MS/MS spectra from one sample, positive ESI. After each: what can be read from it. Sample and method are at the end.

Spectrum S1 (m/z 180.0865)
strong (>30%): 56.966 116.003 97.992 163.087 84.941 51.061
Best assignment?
Ion formula probably C6H14NO5+. A better scan would help confirm this. Some main peaks are unassigned, so the spectrum may be mixed. The spectrum may be mixed. Eluted at 581 s. CE 35.

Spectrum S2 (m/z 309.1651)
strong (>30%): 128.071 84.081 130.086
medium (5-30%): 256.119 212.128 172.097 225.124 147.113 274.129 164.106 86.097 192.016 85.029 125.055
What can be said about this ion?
Tentatively fructosyl-lysine, NC(CCCCNCC(=O)C(O)C(O)C(O)CO)C(=O)O (C12H24N2O7, [M+H]+). Likely class: Carboxylic acids and derivatives. Eluted at 575 s. CE 35.
Peaks: 274.129 C12H20NO6+; 256.119 C12H18NO5+; 225.124 C11H17N2O3+; 212.128 C11H18NO3+; 172.097 C8H14NO3+; 147.113 C6H15N2O2+; 130.086 C6H12NO2+; 128.071 C6H10NO2+; 86.097 C5H12N+; 85.029 C4H5O2+; 84.081 C5H10N+
Chance of each structure for C12H24N2O7 [M+H]+: fructosyl-lysine, NC(CCCCNCC(=O)C(O)C(O)C(O)CO)C(=O)O: 51%; NC(CCCCNC(C=O)C(O)C(O)C(O)CO)C(=O)O: 9%; NC(CCCCNC1OC(CO)C(O)C(O)C1O)C(=O)O: 7%; NC(CCCCNC1(CO)OC(CO)C(O)C1O)C(=O)O: 3%; Glucoselysine, NC(CCCCNC1C(O)OC(CO)C(O)C1O)C(=O)O: 3%; something else: 27%

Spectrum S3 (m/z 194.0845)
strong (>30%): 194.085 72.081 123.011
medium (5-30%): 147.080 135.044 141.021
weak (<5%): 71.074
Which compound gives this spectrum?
Ion formula probably C7H16NO3S+. Eluted at 609 s. CE 35.
Peaks: 194.085 C7H16NO3S+ (precursor); 123.011 C3H7O3S+; 72.081 C4H10N+

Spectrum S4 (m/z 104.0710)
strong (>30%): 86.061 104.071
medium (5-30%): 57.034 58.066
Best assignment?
Tentatively 3-aminoisobutanoic acid, CC(CN)C(=O)O (C4H9NO2, [M+H]+). Eluted at 588 s. CE 35.
Peaks: 104.071 C4H10NO2+ (precursor); 86.061 C4H8NO+; 58.066 C3H8N+; 57.034 C3H5O+
Chance of each structure for C4H9NO2 [M+H]+: 3-aminoisobutanoic acid, CC(CN)C(=O)O: 62%; something else: 38%

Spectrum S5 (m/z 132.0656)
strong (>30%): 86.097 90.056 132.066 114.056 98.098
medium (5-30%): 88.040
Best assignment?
Tentatively N-acetylalanine, CC(=O)NC(C)C(=O)O (C5H9NO3, [M+H]+). The spectrum may be mixed. Eluted at 602 s. CE 35.

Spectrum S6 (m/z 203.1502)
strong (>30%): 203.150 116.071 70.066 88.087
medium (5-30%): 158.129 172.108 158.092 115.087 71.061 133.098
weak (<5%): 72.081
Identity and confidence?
Tentatively Symmetric dimethylarginine, CN=C(NC)NCCCC(N)C(=O)O (C8H18N4O2, [M+H]+). Likely class: Carboxylic acids and derivatives. Eluted at 609 s. CE 35.
Peaks: 203.150 C8H19N4O2+ (precursor); 172.108 C7H14N3O2+; 158.129 C7H16N3O+; 158.092 C6H12N3O2+; 133.098 C5H13N2O2+; 116.071 C5H10NO2+; 115.087 C5H11N2O+; 88.087 C3H10N3+; 72.081 C4H10N+; 71.061 C3H7N2+; 70.066 C4H8N+
Chance of each structure for C8H18N4O2 [M+H]+: Symmetric dimethylarginine, CN=C(NC)NCCCC(N)C(=O)O: 53%; N,N-dimethylarginine, [H]N=C(NCCCC(N)C(=O)O)N(C)C: 12%; something else: 35%

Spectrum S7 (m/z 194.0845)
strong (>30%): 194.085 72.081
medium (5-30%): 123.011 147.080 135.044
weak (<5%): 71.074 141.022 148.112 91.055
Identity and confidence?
Ion formula probably C7H16NO3S+. Eluted at 581 s. CE 35.
Peaks: 194.085 C7H16NO3S+ (precursor); 123.011 C3H7O3S+; 91.055 C7H7+; 72.081 C4H10N+

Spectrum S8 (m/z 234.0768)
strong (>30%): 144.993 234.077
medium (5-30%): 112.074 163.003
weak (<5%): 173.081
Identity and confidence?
Tentatively C[N+](C)(CCO)CCCS(=O)(=O)[O-] (C7H17NO4S, [M+Na]+). Likely class: Organic sulfonic acids and derivatives. Eluted at 605 s. CE 35.
Peaks: 234.077 C7H17NNaO4S+ (precursor); 144.993 C3H6NaO3S+; 112.074 C4H11NNaO+
Chance of each structure for C7H17NO4S [M+Na]+: C[N+](C)(CCO)CCCS(=O)(=O)[O-]: 58%; something else: 42%

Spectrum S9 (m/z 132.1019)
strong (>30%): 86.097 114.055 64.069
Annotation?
Likely formula C6H13NO2 ([M+H]+, ion C6H14NO2+). Likely class: Carboxylic acids and derivatives. The spectrum may be mixed. Eluted at 602 s. CE 35.
Peaks: 86.097 C5H12N+
Chance of each structure for C6H13NO2 [M+H]+: Leucine, CC(C)CC(N)C(=O)O: 27%; Isoleucine, CCC(C)C(N)C(=O)O: 6%; something else: 67%

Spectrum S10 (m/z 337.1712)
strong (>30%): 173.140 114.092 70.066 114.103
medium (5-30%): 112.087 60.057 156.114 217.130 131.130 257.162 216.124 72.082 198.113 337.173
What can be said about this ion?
Ion formula probably C12H25N4O7+. Eluted at 574 s. CE 35.
Peaks: 337.173 C12H25N4O7+ (precursor); 257.162 C11H21N4O3+; 217.130 C8H17N4O3+; 216.124 C10H18NO4+; 198.113 C10H16NO3+; 173.140 C7H17N4O+; 156.114 C7H14N3O+; 131.130 C5H15N4+; 114.103 C5H12N3+; 114.092 C6H12NO+; 112.087 C5H10N3+; 72.082 C4H10N+; 70.066 C4H8N+

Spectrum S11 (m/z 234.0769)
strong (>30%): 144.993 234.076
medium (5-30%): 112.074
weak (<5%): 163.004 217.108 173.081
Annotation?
Tentatively C[N+](C)(CCO)CCCS(=O)(=O)[O-] (C7H17NO4S, [M+Na]+). Likely class: Organic sulfonic acids and derivatives. Eluted at 578 s. CE 35.
Peaks: 234.076 C7H17NNaO4S+ (precursor); 163.004 C3H8NaO4S+; 144.993 C3H6NaO3S+; 112.074 C4H11NNaO+
Chance of each structure for C7H17NO4S [M+Na]+: C[N+](C)(CCO)CCCS(=O)(=O)[O-]: 59%; something else: 41%

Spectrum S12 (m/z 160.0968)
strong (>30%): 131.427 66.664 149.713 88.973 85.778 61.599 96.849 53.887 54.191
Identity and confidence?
Composition C7H14NO3+; not identified further. A better scan would help confirm this. Some main peaks are unassigned, so the spectrum may be mixed. Eluted at 571 s. CE 35.

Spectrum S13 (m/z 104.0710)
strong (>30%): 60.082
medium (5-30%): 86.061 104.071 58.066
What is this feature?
Likely formula C4H9NO2 ([M+H]+, ion C4H10NO2+). The spectrum may be mixed. Eluted at 612 s. CE 35.
Peaks: 104.071 C4H10NO2+ (precursor); 86.061 C4H8NO+; 60.082 C3H10N+; 58.066 C3H8N+
Chance of each structure for C4H9NO2 [M+H]+: gamma-Aminobutyric acid, NCCCC(=O)O: 6%; propylcarbamic acid, CCCNC(=O)O: 6%; 3-aminoisobutanoic acid, CC(CN)C(=O)O: 3%; HBA, CC(O)CC(N)=O: 3%; something else: 82%

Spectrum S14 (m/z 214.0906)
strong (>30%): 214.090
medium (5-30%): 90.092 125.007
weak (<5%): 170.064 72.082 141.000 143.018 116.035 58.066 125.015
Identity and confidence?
Ion formula probably C7H18NO4S+. The selected precursor is its M+2 isotope peak. Eluted at 606 s. CE 35.

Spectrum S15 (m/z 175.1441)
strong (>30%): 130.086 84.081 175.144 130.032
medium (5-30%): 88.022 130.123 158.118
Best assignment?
Likely formula C8H18N2O2 ([M+H]+, ion C8H19N2O2+). Likely class: Carboxylic acids and derivatives. Eluted at 591 s. CE 35.
Peaks: 175.144 C8H19N2O2+ (precursor); 158.118 C8H16NO2+; 130.123 C7H16NO+; 130.086 C6H12NO2+; 84.081 C5H10N+
Chance of each structure for C8H18N2O2 [M+H]+: N6,N6-Dimethyllysine, CN(C)CCCCC(N)C(=O)O: 38%; 2-amino-6-(ethylamino)hexanoic acid, CCNCCCCC(N)C(=O)O: 5%; something else: 57%

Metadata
Source: Mus musculus
Instrument: Thermo Q Exactive Orbitrap
Study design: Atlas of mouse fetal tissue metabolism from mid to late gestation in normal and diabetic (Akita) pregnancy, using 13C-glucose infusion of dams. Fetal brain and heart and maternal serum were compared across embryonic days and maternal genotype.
Run details: genotype: Akita diabetic dam; time: embryonic day 12; material: fetal heart; health: diabetic pregnancy (hyperglycemic); treatment: 13C-glucose infusion of dam for 3 hours
Title: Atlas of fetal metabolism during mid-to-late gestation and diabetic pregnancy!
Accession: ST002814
